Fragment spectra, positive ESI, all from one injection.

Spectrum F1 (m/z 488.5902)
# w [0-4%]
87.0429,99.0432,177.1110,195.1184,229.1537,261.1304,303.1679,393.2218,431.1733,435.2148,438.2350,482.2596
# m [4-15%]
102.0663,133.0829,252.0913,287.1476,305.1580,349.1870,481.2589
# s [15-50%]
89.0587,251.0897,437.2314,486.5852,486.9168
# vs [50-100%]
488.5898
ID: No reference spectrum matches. Formula: undetermined. Fragments with one fitting formula: 89.0587 C4H9O2+, 87.0429 C4H7O2+. Possible markers: 89.0587 (polyethylene glycol unit). Retention time: 4.1 min.

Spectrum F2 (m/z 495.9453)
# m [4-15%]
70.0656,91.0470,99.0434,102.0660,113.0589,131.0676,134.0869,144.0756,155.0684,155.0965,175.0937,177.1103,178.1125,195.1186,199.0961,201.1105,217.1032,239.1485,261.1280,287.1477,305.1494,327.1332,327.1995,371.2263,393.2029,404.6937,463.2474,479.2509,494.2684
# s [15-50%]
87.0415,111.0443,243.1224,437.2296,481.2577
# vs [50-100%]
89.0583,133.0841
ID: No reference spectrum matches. Formula: undetermined. Fragments with one fitting formula: 89.0583 C4H9O2+, 87.0415 C4H7O2+, 70.0656 C4H8N+. Possible markers: 89.0583 (polyethylene glycol unit). Retention time: 4.1 min.

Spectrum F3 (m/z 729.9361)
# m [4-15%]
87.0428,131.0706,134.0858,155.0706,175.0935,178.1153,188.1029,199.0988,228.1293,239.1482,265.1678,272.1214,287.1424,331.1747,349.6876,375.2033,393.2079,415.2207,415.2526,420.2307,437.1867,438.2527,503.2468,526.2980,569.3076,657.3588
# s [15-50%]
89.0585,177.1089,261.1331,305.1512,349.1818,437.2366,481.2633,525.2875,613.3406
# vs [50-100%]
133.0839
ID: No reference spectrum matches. Formula: undetermined. Fragments with one fitting formula: 89.0585 C4H9O2+, 87.0428 C4H7O2+. Possible markers: 89.0585 (polyethylene glycol unit). Retention time: 4.1 min.

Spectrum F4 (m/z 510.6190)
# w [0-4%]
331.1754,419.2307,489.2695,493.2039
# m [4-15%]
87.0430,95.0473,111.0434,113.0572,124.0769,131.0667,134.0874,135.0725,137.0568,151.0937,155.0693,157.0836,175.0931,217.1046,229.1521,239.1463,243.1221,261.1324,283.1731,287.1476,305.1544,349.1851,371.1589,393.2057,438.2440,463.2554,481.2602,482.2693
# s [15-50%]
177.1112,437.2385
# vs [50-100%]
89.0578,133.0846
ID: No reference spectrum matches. Formula: undetermined. Fragments with one fitting formula: 89.0578 C4H9O2+, 87.0430 C4H7O2+. Possible markers: 89.0578 (polyethylene glycol unit). Retention time: 4.2 min.

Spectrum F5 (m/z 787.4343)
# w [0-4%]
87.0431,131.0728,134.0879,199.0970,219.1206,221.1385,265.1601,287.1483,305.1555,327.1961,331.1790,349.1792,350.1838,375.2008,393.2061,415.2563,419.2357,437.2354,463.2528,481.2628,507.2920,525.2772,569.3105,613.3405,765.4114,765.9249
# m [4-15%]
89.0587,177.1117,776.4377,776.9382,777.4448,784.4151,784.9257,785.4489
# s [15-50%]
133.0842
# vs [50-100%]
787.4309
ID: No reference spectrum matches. Formula: undetermined. Fragments with one fitting formula: 89.0587 C4H9O2+, 87.0431 C4H7O2+. Possible markers: 89.0587 (polyethylene glycol unit). Retention time: 4.2 min.

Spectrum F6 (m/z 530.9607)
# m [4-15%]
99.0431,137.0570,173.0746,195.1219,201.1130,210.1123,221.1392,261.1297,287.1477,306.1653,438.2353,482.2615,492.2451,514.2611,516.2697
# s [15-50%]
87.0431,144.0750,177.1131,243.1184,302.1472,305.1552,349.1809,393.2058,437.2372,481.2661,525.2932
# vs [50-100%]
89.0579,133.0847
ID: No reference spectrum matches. Formula: undetermined. Fragments with one fitting formula: 89.0579 C4H9O2+, 87.0431 C4H7O2+. Possible markers: 89.0579 (polyethylene glycol unit). Retention time: 4.2 min.

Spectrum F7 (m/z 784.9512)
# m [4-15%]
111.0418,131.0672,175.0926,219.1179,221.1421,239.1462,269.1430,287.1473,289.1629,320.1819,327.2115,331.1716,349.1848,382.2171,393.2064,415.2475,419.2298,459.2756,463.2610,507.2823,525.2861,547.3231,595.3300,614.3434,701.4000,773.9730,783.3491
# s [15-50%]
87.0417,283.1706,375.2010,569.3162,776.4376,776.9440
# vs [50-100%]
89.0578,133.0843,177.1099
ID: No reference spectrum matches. Formula: undetermined. Fragments with one fitting formula: 89.0578 C4H9O2+, 87.0417 C4H7O2+. Possible markers: 89.0578 (polyethylene glycol unit). Retention time: 4.2 min.

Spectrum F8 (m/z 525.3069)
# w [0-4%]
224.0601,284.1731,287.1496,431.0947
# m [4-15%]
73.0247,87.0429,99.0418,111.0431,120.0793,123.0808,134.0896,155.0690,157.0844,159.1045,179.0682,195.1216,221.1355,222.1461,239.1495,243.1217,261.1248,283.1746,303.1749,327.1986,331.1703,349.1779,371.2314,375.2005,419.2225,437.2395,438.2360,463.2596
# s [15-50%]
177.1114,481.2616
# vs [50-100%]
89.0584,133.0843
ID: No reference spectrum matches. Formula: undetermined. Fragments with one fitting formula: 89.0584 C4H9O2+, 87.0429 C4H7O2+. Possible markers: 89.0584 (polyethylene glycol unit). Retention time: 4.2 min.

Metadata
Source: Homo sapiens
Acquired on: maXis
Clinical group: ulcerative colitis
Material: feces
Project: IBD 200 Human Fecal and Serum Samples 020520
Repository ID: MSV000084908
